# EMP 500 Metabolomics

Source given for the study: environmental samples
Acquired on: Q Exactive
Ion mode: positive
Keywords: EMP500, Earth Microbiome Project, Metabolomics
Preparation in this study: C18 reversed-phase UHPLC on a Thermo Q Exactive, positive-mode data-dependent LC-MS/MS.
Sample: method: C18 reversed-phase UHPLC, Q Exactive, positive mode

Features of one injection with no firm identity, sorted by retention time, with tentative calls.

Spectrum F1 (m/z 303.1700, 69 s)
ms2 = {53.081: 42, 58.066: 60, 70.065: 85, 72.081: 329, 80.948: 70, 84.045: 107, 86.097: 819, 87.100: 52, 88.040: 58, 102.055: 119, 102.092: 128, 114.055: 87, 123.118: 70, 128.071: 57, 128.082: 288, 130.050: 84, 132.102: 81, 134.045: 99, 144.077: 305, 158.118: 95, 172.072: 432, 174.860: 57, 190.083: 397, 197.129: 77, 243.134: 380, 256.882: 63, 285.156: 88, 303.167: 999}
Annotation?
By mass alone: 130.050 C5H8NO3+, 128.071 C6H10NO2+, 123.118 C9H15+, 114.055 C5H8NO2+, 102.055 C4H8NO2+, 88.040 C3H6NO2+, 86.097 C5H12N+, 84.045 C4H6NO+, 72.081 C4H10N+, 70.065 C4H8N+, 58.066 C3H8N+. Possible markers: 86.097 (leucine or isoleucine immonium). No formula scored well. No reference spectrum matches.

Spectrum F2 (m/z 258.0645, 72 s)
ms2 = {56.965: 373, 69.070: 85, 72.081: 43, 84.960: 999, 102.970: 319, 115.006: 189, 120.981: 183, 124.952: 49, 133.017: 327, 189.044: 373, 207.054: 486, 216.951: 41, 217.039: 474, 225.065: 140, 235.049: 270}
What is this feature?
Reads as calcium adduct ion (CaC9H16NO5+). (p = 0.69)

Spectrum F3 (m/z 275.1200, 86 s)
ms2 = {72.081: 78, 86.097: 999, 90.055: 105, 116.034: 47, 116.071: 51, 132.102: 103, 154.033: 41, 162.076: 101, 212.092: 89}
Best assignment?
By mass alone: 132.102 C6H14NO2+, 116.071 C5H10NO2+, 90.055 C3H8NO2+, 86.097 C5H12N+, 72.081 C4H10N+. Possible markers: 86.097 (leucine or isoleucine immonium). No formula scored well. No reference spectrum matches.
